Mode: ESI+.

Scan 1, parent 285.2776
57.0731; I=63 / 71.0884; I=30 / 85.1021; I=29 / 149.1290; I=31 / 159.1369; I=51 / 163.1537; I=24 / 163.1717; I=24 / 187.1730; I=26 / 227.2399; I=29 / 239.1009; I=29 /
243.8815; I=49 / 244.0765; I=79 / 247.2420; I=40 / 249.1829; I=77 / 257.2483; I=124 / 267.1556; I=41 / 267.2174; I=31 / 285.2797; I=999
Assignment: Best ion formula, uncertain: C18H37O2+. Eluted at 25.4 min.

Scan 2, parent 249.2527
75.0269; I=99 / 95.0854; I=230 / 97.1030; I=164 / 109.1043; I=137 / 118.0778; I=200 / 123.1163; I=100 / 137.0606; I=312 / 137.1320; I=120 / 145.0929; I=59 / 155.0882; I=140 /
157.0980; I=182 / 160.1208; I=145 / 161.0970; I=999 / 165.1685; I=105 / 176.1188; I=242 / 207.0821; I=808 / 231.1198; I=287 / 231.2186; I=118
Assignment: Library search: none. No formula scored well. Eluted at 25.4 min.

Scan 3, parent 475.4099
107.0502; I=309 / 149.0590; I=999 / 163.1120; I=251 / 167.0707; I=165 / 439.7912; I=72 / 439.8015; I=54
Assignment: Tentatively octadecyl 3-(3-tert-butyl-4-hydroxyphenyl)propanoate, CCCCCCCCCCCCCCCCCCOC(=O)CCc1ccc(O)c(C(C)(C)C)c1 or a related isomer (C31H54O3, [M+H]+). Likely class: Fatty Acyls. Estimated probability 0.52. Eluted at 28.3 min.
Annotated peaks: 167.0707 C9H11O3+; 163.1120 C11H15O+; 149.0590 C9H9O2+; 107.0502 C7H7O+
Structure candidates for C31H54O3 [M+H]+, most likely first: octadecyl 3-(3-tert-butyl-4-hydroxyphenyl)propanoate, CCCCCCCCCCCCCCCCCCOC(=O)CCc1ccc(O)c(C(C)(C)C)c1: 0.42; tetradecyl 3-(3,5-ditert-butyl-4-hydroxyphenyl)propanoate, CCCCCCCCCCCCCCOC(=O)CCc1cc(C(C)(C)C)c(O)c(C(C)(C)C)c1: 0.04; something else: 0.54

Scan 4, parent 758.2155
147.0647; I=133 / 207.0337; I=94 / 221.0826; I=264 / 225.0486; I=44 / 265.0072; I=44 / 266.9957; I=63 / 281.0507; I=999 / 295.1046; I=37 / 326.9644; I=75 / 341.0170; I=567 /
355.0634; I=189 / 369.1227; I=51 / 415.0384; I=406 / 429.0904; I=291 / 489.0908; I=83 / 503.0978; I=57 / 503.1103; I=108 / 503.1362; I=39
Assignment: Likely siloxane background ion. Estimated probability 0.95. Eluted at 28.8 min.

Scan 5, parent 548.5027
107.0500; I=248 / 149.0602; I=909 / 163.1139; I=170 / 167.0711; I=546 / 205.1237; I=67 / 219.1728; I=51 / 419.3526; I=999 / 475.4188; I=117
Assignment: Likely Irganox 1076, CCCCCCCCCCCCCCCCCCOC(=O)CCc1cc(C(C)(C)C)c(O)c(C(C)(C)C)c1 or a close isomer (C35H62O3, [M+NH4]+). Likely class: Fatty Acyls. Estimated probability 0.73. Eluted at 29.3 min.
Annotated peaks: 475.4188 C31H55O3+ (loss of C4H11N); 419.3526 C27H47O3+ (loss of C8H19N); 205.1237 C13H17O2+; 167.0711 C9H11O3+; 163.1139 C11H15O+; 149.0602 C9H9O2+; 107.0500 C7H7O+
Structure candidates for C35H62O3 [M+NH4]+, most likely first: Irganox 1076, CCCCCCCCCCCCCCCCCCOC(=O)CCc1cc(C(C)(C)C)c(O)c(C(C)(C)C)c1: 0.73; octadecyl 3-(2,3-ditert-butyl-4-hydroxyphenyl)propanoate, CCCCCCCCCCCCCCCCCCOC(=O)CCc1ccc(O)c(C(C)(C)C)c1C(C)(C)C: 0.05; something else: 0.22

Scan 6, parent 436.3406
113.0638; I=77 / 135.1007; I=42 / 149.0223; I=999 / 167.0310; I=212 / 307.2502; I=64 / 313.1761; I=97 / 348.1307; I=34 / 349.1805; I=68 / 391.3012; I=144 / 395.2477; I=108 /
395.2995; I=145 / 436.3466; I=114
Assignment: Ion C26H46NO4+, likely [M+NH4]+ of C26H42O4; structure open. A better scan would help confirm this. Estimated probability 0.87. Eluted at 26.5 min.
Annotated peaks: 436.3466 C26H46NO4+ (precursor); 149.0223 C8H5O3+; 135.1007 C6H15O3+
Structure candidates for C26H42O4 [M+NH4]+, most likely first: Dinonyl phthalate, CCCCCCCCCOC(=O)c1ccccc1C(=O)OCCCCCCCCC: 0.10; Octyl decyl phthalate, CCCCCCCCCCOC(=O)c1ccccc1C(=O)OCCCCCCCC: 0.05; 1-O-heptyl 2-O-undecyl benzene-1,2-dicarboxylate, CCCCCCCCCCCOC(=O)c1ccccc1C(=O)OCCCCCCC: 0.03; bis(2-ethylheptyl) benzene-1,2-dicarboxylate, CCCCCC(CC)COC(=O)c1ccccc1C(=O)OCC(CC)CCCCC: 0.03; something else: 0.79

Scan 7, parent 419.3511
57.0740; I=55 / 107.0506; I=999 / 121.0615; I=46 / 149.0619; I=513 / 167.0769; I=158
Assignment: Ion C27H47O3+, likely [M+H]+ of C27H46O3; structure open. Likely class: Fatty Acyls. Estimated probability 0.94. Eluted at 29.4 min.
Annotated peaks: 149.0619 C9H9O2+; 107.0506 C7H7O+
Structure candidates for C27H46O3 [M+H]+, most likely first: octadecyl 3-(4-hydroxyphenyl)propanoate, CCCCCCCCCCCCCCCCCCOC(=O)CCc1ccc(O)cc1: 0.29; something else: 0.71

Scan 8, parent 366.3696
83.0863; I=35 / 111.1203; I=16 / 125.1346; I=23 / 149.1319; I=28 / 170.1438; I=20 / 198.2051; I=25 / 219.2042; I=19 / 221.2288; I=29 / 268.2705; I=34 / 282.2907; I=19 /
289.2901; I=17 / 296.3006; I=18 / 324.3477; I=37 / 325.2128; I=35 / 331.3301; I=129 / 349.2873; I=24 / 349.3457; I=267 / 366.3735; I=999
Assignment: Ion formula C24H48NO+; adduct and structure open. A better scan would help confirm this. Estimated probability 0.94. Eluted at 26.7 min.
Annotated peaks: 366.3735 C24H48NO+ (precursor); 349.3457 C24H45O+ (loss of NH3); 289.2901 C21H37+ (loss of C3H11NO); 221.2288 C16H29+ (loss of C8H19NO); 149.1319 C11H17+; 125.1346 C9H17+; 83.0863 C6H11+

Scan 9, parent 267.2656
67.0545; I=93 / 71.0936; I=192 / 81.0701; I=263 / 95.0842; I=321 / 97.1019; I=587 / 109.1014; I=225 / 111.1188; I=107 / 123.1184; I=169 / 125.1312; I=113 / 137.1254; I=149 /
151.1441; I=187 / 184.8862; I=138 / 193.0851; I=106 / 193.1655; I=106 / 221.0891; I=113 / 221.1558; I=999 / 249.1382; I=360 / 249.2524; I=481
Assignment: Ion formula C18H35O+; adduct and structure open. A better scan would help confirm this. Eluted at 25.4 min.

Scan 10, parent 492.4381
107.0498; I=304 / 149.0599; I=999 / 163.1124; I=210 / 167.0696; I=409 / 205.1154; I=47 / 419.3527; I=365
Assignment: Tentatively octadecyl 3-(3-tert-butyl-4-hydroxyphenyl)propanoate, CCCCCCCCCCCCCCCCCCOC(=O)CCc1ccc(O)c(C(C)(C)C)c1 or a related isomer (C31H54O3, [M+NH4]+). Likely class: Fatty Acyls. Estimated probability 0.69. Eluted at 28.3 min.
Annotated peaks: 419.3527 C27H47O3+ (loss of C4H11N); 167.0696 C9H11O3+; 163.1124 C11H15O+; 149.0599 C9H9O2+; 107.0498 C7H7O+
Structure candidates for C31H54O3 [M+NH4]+, most likely first: octadecyl 3-(3-tert-butyl-4-hydroxyphenyl)propanoate, CCCCCCCCCCCCCCCCCCOC(=O)CCc1ccc(O)c(C(C)(C)C)c1: 0.69; tetradecyl 3-(3,5-ditert-butyl-4-hydroxyphenyl)propanoate, CCCCCCCCCCCCCCOC(=O)CCc1cc(C(C)(C)C)c(O)c(C(C)(C)C)c1: 0.04; something else: 0.27

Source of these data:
MS platform: TripleTOF 5600
Material: culture medium
Treatment: 1 M NaCl (optimal)
Method: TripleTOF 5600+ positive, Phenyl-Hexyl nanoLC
Run type: medium control
Title: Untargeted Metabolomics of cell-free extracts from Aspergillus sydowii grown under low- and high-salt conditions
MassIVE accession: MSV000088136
